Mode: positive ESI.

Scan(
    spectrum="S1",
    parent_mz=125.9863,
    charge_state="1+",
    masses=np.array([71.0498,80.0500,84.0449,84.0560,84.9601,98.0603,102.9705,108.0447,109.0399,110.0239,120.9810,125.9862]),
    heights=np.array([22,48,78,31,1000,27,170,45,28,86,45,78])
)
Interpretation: Probably not a sample metabolite as such: calcium adduct ion, CaC3H4NO2+. Eluted at 6.4 min.

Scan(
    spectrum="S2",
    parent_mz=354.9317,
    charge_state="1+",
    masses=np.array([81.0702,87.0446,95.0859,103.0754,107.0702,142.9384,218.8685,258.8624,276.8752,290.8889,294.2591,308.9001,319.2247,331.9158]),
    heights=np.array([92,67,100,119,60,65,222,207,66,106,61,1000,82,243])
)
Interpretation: Reads as inorganic or metal-containing ion. Eluted at 6.5 min.

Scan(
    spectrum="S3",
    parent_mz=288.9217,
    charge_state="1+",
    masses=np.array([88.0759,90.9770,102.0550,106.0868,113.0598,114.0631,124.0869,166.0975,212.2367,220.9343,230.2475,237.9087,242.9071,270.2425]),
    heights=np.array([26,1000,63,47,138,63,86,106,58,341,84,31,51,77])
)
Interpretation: Reads as inorganic or metal-containing ion. A better scan would help confirm this. Eluted at 6.6 min.

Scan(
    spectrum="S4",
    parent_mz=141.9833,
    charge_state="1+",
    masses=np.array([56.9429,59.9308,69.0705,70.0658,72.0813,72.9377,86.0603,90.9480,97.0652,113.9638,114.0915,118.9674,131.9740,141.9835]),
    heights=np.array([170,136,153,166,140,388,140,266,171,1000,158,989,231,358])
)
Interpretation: Probably not a sample metabolite as such: chromium adduct ion, CrC2H6N2O2+. Eluted at 6.8 min.

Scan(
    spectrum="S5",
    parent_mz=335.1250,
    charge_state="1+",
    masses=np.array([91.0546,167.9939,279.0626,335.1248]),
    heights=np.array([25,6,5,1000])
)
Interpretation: [M+Na]+ of C19H20O4; a weak lead is Benzyl butyl phthalate, CCCCOC(=O)c1ccccc1C(=O)OCc1ccccc1 or something close to it. Eluted at 6.8 min.
Ranked candidates for C19H20O4 [M+Na]+: Benzyl butyl phthalate, CCCCOC(=O)c1ccccc1C(=O)OCc1ccccc1, p=0.41 | something else, p=0.59
Fragment ions: 335.1248 = C19H20NaO4+ precursor | 279.0626 = C15H12NaO4+ | 91.0546 = C7H7+

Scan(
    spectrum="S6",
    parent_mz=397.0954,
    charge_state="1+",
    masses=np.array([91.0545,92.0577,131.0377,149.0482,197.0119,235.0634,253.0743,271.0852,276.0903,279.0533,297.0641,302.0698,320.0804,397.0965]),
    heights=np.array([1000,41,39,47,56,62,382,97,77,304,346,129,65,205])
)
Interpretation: Low-mass fragments fit 91.0545 C7H7+. Possible markers: 91.0545 (benzyl or tropylium). Formula candidates: C20H18N2O5P+, score 0.10. Eluted at 6.9 min.

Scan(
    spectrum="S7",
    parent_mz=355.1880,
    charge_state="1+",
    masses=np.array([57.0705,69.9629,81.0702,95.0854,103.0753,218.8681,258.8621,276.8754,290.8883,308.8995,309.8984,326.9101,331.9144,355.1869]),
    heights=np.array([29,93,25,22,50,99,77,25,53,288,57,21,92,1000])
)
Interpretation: Low-mass fragments fit 103.0753 C5H11O2+, 95.0854 C7H11+, 81.0702 C6H9+, 57.0705 C4H9+. Eluted at 6.9 min.

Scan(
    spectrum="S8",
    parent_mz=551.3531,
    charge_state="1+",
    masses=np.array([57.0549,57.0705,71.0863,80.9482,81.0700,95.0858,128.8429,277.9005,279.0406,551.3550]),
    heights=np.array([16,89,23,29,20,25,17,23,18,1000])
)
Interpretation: [M+Na]+ of C29H52O8; a weak lead is CCCCCCCCCc1ccc(OCCOCCOCCOCCOCCOCCOCCO)cc1 or something close to it. Another ion of the same compound would help confirm this. Eluted at 7.1 min.
Fragment ions: 551.3550 = C29H52NaO8+ precursor | 95.0858 = C7H11+ | 81.0700 = C6H9+ | 71.0863 = C5H11+ | 57.0705 = C4H9+

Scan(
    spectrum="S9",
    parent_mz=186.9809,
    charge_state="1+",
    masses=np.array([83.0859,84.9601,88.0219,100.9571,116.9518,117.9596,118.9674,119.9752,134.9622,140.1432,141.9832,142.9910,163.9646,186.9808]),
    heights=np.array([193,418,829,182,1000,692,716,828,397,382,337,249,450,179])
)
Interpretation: Neutral losses: CO2 to 142.9910. Eluted at 7.2 min.

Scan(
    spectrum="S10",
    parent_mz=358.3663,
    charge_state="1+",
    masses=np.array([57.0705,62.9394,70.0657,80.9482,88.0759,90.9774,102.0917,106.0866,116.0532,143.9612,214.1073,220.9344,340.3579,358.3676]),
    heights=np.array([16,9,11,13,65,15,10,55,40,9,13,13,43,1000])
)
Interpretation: Best ion formula, uncertain: C22H48NO2+. A better scan would help confirm this. Eluted at 7.2 min.
Ranked candidates for C22H47NO2 [M+H]+: Stearyldiethanolamine, CCCCCCCCCCCCCCCCCCN(CCO)CCO, p=0.20 | something else, p=0.80
Fragment ions: 358.3676 = C22H48NO2+ precursor | 340.3579 = C22H46NO+ | 106.0866 = C4H12NO2+ | 102.0917 = C5H12NO+ | 88.0759 = C4H10NO+ | 70.0657 = C4H8N+ | 57.0705 = C4H9+

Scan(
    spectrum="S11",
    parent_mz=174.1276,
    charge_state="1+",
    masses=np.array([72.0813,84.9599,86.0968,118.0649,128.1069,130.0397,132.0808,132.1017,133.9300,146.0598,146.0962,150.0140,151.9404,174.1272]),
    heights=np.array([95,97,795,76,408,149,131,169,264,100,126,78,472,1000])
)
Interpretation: Best ion formula, uncertain: C12H16N+. Eluted at 7.4 min.

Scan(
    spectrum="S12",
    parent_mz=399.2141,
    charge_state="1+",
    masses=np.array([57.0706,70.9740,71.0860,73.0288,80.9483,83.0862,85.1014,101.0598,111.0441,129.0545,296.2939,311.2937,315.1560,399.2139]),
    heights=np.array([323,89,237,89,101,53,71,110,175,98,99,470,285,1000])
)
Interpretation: Best ion formula, uncertain: C22H32NaO5+. Another ion of the same compound would help confirm this. Eluted at 7.5 min.
Fragment ions: 399.2139 = C22H32NaO5+ precursor | 315.1560 = C17H24NaO4+ | 129.0545 = C6H9O3+ | 111.0441 = C6H7O2+ | 101.0598 = C5H9O2+ | 85.1014 = C6H13+ | 83.0862 = C6H11+ | 73.0288 = C3H5O2+ | 71.0860 = C5H11+ | 70.9740 = NaO3+ | 57.0706 = C4H9+

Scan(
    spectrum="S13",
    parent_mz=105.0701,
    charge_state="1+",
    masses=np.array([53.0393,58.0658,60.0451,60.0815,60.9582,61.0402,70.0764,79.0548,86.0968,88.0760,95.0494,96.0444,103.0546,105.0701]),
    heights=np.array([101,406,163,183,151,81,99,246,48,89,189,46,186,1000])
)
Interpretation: Low-mass fragments fit 103.0546 C8H7+, 79.0548 C6H7+, 53.0393 C4H5+. Eluted at 7.6 min.

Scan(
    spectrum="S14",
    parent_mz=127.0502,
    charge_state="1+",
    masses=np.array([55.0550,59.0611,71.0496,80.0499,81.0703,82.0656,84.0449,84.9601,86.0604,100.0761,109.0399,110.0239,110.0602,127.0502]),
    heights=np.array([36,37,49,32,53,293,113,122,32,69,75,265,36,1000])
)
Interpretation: Likely formula C5H6N2O2 ([M+H]+, ion C5H7N2O2+). Eluted at 7.6 min.

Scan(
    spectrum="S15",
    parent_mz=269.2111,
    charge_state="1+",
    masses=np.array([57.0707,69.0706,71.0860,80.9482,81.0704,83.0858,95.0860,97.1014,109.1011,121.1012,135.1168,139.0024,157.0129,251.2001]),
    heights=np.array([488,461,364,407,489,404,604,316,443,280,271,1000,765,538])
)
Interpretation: Ion formula C16H29O3+; adduct and structure open. Eluted at 7.8 min.
Fragment ions: 251.2001 = C16H27O2+ | 135.1168 = C10H15+ | 121.1012 = C9H13+ | 109.1011 = C8H13+ | 97.1014 = C7H13+ | 95.0860 = C7H11+ | 83.0858 = C6H11+ | 81.0704 = C6H9+ | 71.0860 = C5H11+ | 69.0706 = C5H9+ | 57.0707 = C4H9+

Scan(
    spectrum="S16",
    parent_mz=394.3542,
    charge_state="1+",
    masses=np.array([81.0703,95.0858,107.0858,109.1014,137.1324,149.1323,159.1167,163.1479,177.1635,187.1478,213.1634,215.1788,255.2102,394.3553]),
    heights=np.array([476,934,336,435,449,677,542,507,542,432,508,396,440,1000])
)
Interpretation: Likely formula C21H44O5 ([M+NH4]+, ion C21H48NO5+). A better scan would help confirm this. Eluted at 7.8 min.
Fragment ions: 394.3553 = C21H48NO5+ precursor | 215.1788 = C16H23+ | 187.1478 = C14H19+ | 177.1635 = C13H21+ | 163.1479 = C12H19+ | 159.1167 = C12H15+ | 149.1323 = C11H17+ | 137.1324 = C10H17+ | 109.1014 = C8H13+ | 107.0858 = C8H11+ | 95.0858 = C7H11+ | 81.0703 = C6H9+

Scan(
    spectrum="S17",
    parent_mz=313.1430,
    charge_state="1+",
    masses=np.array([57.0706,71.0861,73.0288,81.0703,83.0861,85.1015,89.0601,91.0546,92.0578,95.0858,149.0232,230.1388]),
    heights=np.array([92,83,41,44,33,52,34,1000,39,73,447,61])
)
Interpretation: [M+H]+ of C19H20O4; a weak lead is Benzyl butyl phthalate, CCCCOC(=O)c1ccccc1C(=O)OCc1ccccc1 or something close to it. Eluted at 7.9 min.
Ranked candidates for C19H20O4 [M+H]+: Benzyl butyl phthalate, CCCCOC(=O)c1ccccc1C(=O)OCc1ccccc1, p=0.67 | something else, p=0.33
Fragment ions: 149.0232 = C8H5O3+ | 95.0858 = C7H11+ | 91.0546 = C7H7+ | 85.1015 = C6H13+ | 81.0703 = C6H9+ | 73.0288 = C3H5O2+ | 71.0861 = C5H11+ | 57.0706 = C4H9+

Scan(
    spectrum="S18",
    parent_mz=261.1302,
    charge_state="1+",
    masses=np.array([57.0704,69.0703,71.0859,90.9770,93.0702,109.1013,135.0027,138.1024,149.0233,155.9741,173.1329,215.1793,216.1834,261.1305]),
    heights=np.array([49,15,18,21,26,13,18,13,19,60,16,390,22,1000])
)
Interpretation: Best ion formula, uncertain: C10H22NaO6+. Another ion of the same compound would help confirm this. Eluted at 7.9 min.

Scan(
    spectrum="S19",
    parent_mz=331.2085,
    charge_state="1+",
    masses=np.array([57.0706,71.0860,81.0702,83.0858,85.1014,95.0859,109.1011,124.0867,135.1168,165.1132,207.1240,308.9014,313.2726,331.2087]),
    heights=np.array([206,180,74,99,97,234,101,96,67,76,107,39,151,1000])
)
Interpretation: Low-mass fragments fit 135.1168 C10H15+, 124.0867 C6H10N3+, 109.1011 C8H13+, 95.0859 C7H11+, 85.1014 C6H13+, 83.0858 C6H11+, 81.0702 C6H9+, 71.0860 C5H11+, 57.0706 C4H9+. Formula candidates: C21H31OS+, score 0.24; C13H27N6O4+, score 0.21. Eluted at 7.9 min.

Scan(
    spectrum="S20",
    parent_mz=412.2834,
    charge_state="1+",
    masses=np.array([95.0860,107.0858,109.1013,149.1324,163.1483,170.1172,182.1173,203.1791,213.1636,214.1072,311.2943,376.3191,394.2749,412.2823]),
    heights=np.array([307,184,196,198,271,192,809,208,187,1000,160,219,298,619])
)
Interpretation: Neutral losses: H2O to 394.2749. Low-mass fragments fit 163.1483 C12H19+, 149.1324 C11H17+, 109.1013 C8H13+, 107.0858 C8H11+, 95.0860 C7H11+. Eluted at 8.0 min.

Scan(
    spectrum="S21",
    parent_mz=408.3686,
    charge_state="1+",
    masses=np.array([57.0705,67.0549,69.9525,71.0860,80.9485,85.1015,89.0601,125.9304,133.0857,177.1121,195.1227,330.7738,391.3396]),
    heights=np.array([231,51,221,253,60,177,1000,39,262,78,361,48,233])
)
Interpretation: [M+NH4]+ of C22H46O5; a weak lead is 2-[2-[2-(2-tetradecoxyethoxy)ethoxy]ethoxy]ethanol, CCCCCCCCCCCCCCOCCOCCOCCOCCO or something close to it. Eluted at 8.1 min.
Ranked candidates for C22H46O5 [M+NH4]+: 2-[2-[2-(2-tetradecoxyethoxy)ethoxy]ethoxy]ethanol, CCCCCCCCCCCCCCOCCOCCOCCOCCO, p=0.68 | something else, p=0.32
Fragment ions: 195.1227 = C8H19O5+ | 85.1015 = C6H13+ | 71.0860 = C5H11+ | 67.0549 = C5H7+ | 57.0705 = C4H9+

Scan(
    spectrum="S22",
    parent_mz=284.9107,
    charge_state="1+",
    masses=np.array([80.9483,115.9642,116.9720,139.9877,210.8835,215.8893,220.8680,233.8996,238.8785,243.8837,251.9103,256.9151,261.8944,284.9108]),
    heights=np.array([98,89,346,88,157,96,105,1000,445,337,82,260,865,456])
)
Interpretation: Reads as inorganic or metal-containing ion. Eluted at 8.2 min.

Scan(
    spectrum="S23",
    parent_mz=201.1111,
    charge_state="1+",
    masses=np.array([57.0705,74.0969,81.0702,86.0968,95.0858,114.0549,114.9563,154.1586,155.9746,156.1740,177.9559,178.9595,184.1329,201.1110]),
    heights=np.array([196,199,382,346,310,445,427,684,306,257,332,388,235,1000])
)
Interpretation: Low-mass fragments fit 95.0858 C7H11+, 81.0702 C6H9+, 57.0705 C4H9+. Eluted at 8.3 min.

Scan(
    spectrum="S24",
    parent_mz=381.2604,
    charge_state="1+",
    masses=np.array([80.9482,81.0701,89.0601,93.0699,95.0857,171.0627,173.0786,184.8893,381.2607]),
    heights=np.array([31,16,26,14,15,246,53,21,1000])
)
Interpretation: Best ion formula, uncertain: C20H38NaO5+. Eluted at 8.3 min.
Fragment ions: 381.2607 = C20H38NaO5+ precursor | 173.0786 = C6H14NaO4+ | 171.0627 = C6H12NaO4+ | 95.0857 = C7H11+ | 93.0699 = C7H9+ | 81.0701 = C6H9+

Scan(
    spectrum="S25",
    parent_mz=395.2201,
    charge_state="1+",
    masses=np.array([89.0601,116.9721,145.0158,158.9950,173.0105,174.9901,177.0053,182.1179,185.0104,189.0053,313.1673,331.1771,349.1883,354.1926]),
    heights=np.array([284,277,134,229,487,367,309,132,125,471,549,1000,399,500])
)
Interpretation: Low-mass fragments fit 89.0601 C4H9O2+. Possible markers: 89.0601 (polyethylene glycol unit). Eluted at 8.4 min.

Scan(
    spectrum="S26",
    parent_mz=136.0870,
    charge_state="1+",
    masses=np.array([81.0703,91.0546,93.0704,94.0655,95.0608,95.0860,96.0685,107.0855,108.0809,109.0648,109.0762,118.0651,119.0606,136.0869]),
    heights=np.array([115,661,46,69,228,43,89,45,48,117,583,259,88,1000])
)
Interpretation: Ion formula C7H10N3+; adduct and structure open. Eluted at 8.5 min.
Fragment ions: 136.0869 = C7H10N3+ precursor | 119.0606 = C7H7N2+ | 109.0762 = C6H9N2+ | 95.0608 = C5H7N2+ | 94.0655 = C6H8N+ | 81.0703 = C6H9+

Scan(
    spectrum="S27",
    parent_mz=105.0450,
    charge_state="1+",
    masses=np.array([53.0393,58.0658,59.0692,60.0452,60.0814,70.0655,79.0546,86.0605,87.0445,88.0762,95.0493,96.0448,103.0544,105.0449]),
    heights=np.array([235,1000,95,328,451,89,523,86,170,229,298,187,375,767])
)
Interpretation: Unassigned. Eluted at 8.5 min.

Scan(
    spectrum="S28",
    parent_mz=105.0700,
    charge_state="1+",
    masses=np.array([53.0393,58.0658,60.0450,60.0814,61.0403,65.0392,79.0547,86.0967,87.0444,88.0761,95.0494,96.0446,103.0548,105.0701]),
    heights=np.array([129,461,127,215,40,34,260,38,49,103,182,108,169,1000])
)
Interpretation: Ion formula C8H9+; adduct and structure open. Eluted at 8.6 min.

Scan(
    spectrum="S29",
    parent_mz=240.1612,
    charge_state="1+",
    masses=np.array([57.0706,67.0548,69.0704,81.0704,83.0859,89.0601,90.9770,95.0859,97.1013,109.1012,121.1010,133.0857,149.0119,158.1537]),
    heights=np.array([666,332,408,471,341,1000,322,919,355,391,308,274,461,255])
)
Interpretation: Low-mass fragments fit 121.1010 C9H13+, 109.1012 C8H13+, 97.1013 C7H13+, 95.0859 C7H11+, 89.0601 C4H9O2+, 83.0859 C6H11+, 81.0704 C6H9+, 69.0704 C5H9+, 67.0548 C5H7+, 57.0706 C4H9+. Possible markers: 89.0601 (polyethylene glycol unit). Eluted at 8.6 min.

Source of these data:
Mass spectrometer: Q Exactive
Study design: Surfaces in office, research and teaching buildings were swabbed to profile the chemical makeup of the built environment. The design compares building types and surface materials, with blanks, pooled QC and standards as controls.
Method: C18 positive ESI Q Exactive Plus
Run type: standard
Title: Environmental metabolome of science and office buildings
